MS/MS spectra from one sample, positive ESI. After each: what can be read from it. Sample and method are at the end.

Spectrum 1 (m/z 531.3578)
119.085[3]
269.094[3]
325.156[7] = C17H26O4P+
345.161[6] = C20H26O3P+ (loss of C12H26O)
362.159[3]
401.224[51] = C24H34O3P+ (loss of C8H18O)
417.218[4]
418.221[13]
419.192[9]
419.233[5] = C24H36O4P+ (loss of C8H16)
457.286[100] = C28H42O3P+ (loss of C4H10O)
474.284[4]
475.255[10]
513.349[9] = C32H50O3P+ (loss of H2O)
-> Tentative composition C32H52O4P+. Another ion of the same compound would help confirm this. Estimated probability 0.59. It comes off at 1601 s.

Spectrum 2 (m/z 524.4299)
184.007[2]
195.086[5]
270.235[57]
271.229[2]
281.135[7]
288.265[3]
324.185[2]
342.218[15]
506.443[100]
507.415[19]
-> Tentative composition C31H58NO5+. This scan alone may not settle the call. It comes off at 1492 s.

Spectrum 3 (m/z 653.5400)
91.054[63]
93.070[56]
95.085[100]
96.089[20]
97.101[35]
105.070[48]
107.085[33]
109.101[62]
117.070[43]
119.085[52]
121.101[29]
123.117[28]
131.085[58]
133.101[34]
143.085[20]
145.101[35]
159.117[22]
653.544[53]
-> Low-mass fragments fit 159.117 C12H15+, 145.101 C11H13+, 143.085 C11H11+, 133.101 C10H13+, 131.085 C10H11+, 123.117 C9H15+, 121.101 C9H13+, 119.085 C9H11+, 117.070 C9H9+, 109.101 C8H13+, 107.085 C8H11+, 105.070 C8H9+, 97.101 C7H13+, 95.085 C7H11+, 93.070 C7H9+, 91.054 C7H7+. Possible markers: 91.054 (benzyl or tropylium). It comes off at 1568 s.

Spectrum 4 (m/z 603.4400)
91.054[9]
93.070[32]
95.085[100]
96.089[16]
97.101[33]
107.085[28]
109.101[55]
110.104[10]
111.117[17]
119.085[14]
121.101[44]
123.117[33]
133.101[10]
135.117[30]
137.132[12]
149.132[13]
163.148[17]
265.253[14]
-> Tentative formulas, best first: C40H59O4+ 0.58. The first would be C40H58O4 as [M+H]+. Assuming C40H59O4+: assigned ions: 265.253 C18H33O+, 163.148 C12H19+, 149.132 C11H17+, 137.132 C10H17+, 135.117 C10H15+, 133.101 C10H13+, 123.117 C9H15+, 121.101 C9H13+, 119.085 C9H11+, 111.117 C8H15+, 109.101 C8H13+, 107.085 C8H11+, 97.101 C7H13+, 95.085 C7H11+, 93.070 C7H9+, 91.054 C7H7+. It comes off at 1511 s.

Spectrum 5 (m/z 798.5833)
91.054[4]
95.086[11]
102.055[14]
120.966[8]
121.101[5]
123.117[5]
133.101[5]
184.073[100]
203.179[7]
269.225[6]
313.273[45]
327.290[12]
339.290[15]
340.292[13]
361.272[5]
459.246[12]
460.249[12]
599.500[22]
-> Low-mass fragments fit 133.101 C10H13+, 121.101 C9H13+, 102.055 C4H8NO2+, 95.086 C7H11+. It comes off at 1560 s.

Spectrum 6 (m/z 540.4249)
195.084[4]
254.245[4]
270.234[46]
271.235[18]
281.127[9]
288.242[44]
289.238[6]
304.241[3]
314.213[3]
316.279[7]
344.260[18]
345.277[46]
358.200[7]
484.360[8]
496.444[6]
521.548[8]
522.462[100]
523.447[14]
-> Tentative composition C31H58NO6+. It comes off at 1497 s.

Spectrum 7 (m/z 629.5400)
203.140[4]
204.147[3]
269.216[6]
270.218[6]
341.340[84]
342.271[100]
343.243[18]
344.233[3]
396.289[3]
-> Tentative composition C41H71O4+. The selected precursor is its M+2 isotope peak. It comes off at 1580 s.

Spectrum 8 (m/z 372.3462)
129.091[76] = C7H13O2+
270.279[72] = C17H36NO+ (loss of C5H10O2)
283.263[3]
316.321[2]
372.347[100] = precursor
-> Ion formula C22H46NO3+; adduct and structure open. This scan alone may not settle the call. Estimated probability 0.92. It comes off at 1474 s.

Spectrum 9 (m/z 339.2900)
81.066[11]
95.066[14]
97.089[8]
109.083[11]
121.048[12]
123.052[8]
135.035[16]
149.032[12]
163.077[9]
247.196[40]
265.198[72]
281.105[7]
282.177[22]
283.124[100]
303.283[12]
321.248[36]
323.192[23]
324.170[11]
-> Tentative composition C21H39O3+. This scan alone may not settle the call. Some main peaks are unassigned, so the spectrum may be mixed. It comes off at 1594 s.

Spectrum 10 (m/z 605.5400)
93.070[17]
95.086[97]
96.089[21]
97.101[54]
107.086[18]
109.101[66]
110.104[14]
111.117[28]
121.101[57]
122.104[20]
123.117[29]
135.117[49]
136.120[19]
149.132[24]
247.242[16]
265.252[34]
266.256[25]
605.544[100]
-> Tentative composition C39H71O4+. It comes off at 1574 s.

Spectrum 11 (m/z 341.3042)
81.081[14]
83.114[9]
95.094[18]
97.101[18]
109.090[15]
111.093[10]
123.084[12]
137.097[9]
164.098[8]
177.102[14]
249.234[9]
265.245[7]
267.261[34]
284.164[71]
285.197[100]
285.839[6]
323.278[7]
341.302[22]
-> Tentative composition C21H41O3+. Some main peaks are unassigned, so the spectrum may be mixed. It comes off at 1588 s.

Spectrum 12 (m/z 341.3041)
93.070[4] = C7H9+
95.085[78] = C7H11+
97.101[34] = C7H13+
103.075[12] = C5H11O2+
107.085[3] = C8H11+
109.101[45] = C8H13+
111.117[14] = C8H15+
117.091[5] = C6H13O2+
121.101[6] = C9H13+
123.117[20] = C9H15+
135.117[5] = C10H15+
137.132[6] = C10H17+
149.132[4] = C11H17+ (loss of C10H24O3)
285.148[5]
285.278[16] = C18H37O2+ (loss of C3H4O)
296.295[6]
312.170[4]
341.305[100] = precursor
-> A weak lead: MG 18:0, C21H42O4, [M+H-H2O]+. Estimated probability 0.61. It comes off at 1524 s.

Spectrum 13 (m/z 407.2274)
104.894[2]
107.085[2]
109.102[3]
119.085[100] = C9H11+
120.089[17]
136.973[8] = C3H5O2S2+
150.992[2]
209.969[2]
227.060[2]
229.757[3]
270.276[3]
276.089[5]
286.272[8]
333.151[10]
351.244[11]
389.214[4]
389.288[4]
405.192[2]
-> Tentative composition C20H39O4S2+. This scan alone may not settle the call. Estimated probability 0.72. It comes off at 1545 s.
Possible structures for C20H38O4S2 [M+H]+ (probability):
- CCCCC(CC)COC(=O)CSSCC(=O)OCC(CC)CCCC 0.23
- CCCCC(CCC)OC(=O)CSSCC(=O)OC(CCC)CCCC 0.04
- CCCCCC(CC)OC(=O)CSSCC(=O)OC(CC)CCCCC 0.03
- not listed 0.70

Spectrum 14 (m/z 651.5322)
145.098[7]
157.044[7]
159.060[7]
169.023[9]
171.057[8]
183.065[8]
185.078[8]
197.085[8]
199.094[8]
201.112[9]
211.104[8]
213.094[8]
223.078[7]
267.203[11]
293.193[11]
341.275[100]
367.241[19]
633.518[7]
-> Ion formula C43H71O4+; adduct and structure open. This scan alone may not settle the call. Some main peaks are unassigned, so the spectrum may be mixed. It comes off at 1558 s.

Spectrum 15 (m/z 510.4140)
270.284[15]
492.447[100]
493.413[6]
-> Ion formula C30H56NO5+; adduct and structure open. This scan alone may not settle the call. Some main peaks are unassigned, so the spectrum may be mixed. It comes off at 1564 s.

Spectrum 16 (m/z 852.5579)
104.943[5]
138.956[5]
184.073[100] = C5H15NO4P+
185.076[5]
258.251[4]
283.107[4]
286.989[18]
289.085[6] = C19H13O3+
296.799[5]
333.232[5]
477.501[4]
550.100[4]
620.585[4]
798.088[5]
-> Tentative composition C43H83NO13P+. This scan alone may not settle the call. Estimated probability 0.72. It comes off at 1470 s.

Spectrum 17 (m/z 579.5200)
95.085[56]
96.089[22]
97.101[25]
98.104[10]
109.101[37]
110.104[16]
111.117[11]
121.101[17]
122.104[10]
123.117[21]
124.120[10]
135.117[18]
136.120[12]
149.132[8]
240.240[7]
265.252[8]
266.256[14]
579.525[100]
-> Low-mass fragments fit 149.132 C11H17+, 135.117 C10H15+, 123.117 C9H15+, 121.101 C9H13+, 111.117 C8H15+, 109.101 C8H13+, 97.101 C7H13+, 95.085 C7H11+. It comes off at 1559 s.

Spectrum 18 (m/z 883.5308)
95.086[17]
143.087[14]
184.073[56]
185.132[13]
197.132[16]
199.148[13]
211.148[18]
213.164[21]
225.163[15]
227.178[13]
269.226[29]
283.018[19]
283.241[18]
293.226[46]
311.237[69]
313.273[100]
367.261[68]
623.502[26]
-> Low-mass fragments fit 95.086 C7H11+. It comes off at 1447 s.

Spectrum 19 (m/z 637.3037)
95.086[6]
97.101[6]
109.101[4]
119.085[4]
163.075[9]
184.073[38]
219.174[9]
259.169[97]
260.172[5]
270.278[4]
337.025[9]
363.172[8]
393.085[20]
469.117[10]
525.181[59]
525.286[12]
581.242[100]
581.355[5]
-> Mass differences fit C4H8 to 581.242. Low-mass fragments fit 97.101 C7H13+, 95.086 C7H11+. It comes off at 1615 s.

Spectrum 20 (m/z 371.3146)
101.060[34] = C5H9O2+
111.044[98] = C6H7O2+
129.054[100] = C6H9O3+
147.065[23] = C6H11O4+
285.009[2]
-> Likely Di(2-ethylhexyl) adipate, CCCCC(CC)COC(=O)CCCCC(=O)OCC(CC)CCCC (C22H42O4, [M+H]+). Class: Fatty Acyls. Estimated probability 0.76. It comes off at 1581 s.
Possible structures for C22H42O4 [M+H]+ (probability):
- Di(2-ethylhexyl) adipate, CCCCC(CC)COC(=O)CCCCC(=O)OCC(CC)CCCC 0.76
- Dioctyl adipate, CCCCCCCCOC(=O)CCCCC(=O)OCCCCCCCC 0.07
- not listed 0.17

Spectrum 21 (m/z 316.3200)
104.071[4] = C4H10NO2+
105.074[1]
106.086[11] = C4H12NO2+
118.086[1] = C5H12NO2+ (loss of C14H30)
255.287[1]
297.298[5]
298.309[3] = C19H40NO+ (loss of H2O)
316.321[100] = precursor
-> Ion formula C19H42NO2+; adduct and structure open. Estimated probability 0.99. It comes off at 1499 s.
Possible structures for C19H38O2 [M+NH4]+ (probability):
- FA 19:0, CCCCCCCCCCCCCCCCCCC(=O)O 0.30
- Methyl stearate, CCCCCCCCCCCCCCCCCC(=O)OC 0.07
- not listed 0.63

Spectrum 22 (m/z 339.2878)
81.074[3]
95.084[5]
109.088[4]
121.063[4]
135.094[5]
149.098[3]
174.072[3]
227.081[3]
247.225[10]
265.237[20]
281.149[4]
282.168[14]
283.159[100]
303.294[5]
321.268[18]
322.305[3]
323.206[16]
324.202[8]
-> Tentative composition C21H39O3+. This scan alone may not settle the call. Some main peaks are unassigned, so the spectrum may be mixed. It comes off at 1501 s.

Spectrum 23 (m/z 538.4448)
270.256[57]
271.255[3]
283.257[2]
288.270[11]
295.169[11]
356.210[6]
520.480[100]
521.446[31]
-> Tentative composition C32H60NO5+. This scan alone may not settle the call. It comes off at 1591 s.

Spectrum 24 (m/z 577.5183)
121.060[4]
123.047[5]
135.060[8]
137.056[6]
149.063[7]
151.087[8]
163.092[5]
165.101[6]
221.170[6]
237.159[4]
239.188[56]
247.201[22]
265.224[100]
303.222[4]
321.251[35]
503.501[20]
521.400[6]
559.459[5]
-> Ion formula C37H69O4+; adduct and structure open. This scan alone may not settle the call. Some main peaks are unassigned, so the spectrum may be mixed. It comes off at 1551 s.

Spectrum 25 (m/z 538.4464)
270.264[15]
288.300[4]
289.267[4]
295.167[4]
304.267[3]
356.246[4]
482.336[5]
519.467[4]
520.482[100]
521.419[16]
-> Tentative composition C32H60NO5+. This scan alone may not settle the call. It comes off at 1531 s.

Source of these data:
Sample origin: Homo sapiens
Mass spectrometer: LTQ Orbitrap Velos
Preparation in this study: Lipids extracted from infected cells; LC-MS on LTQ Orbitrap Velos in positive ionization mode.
Run details: method: lipidomics, positive ionization, LTQ Orbitrap Velos; strain: 2B4; time: 12 h post-infection; material: cells; dose: MOI 5; treatment: icSARS-CoV delta ORF6 mutant infection
Study: Lipidomics charactarization of SARS infected 2B4 cells positive ionization
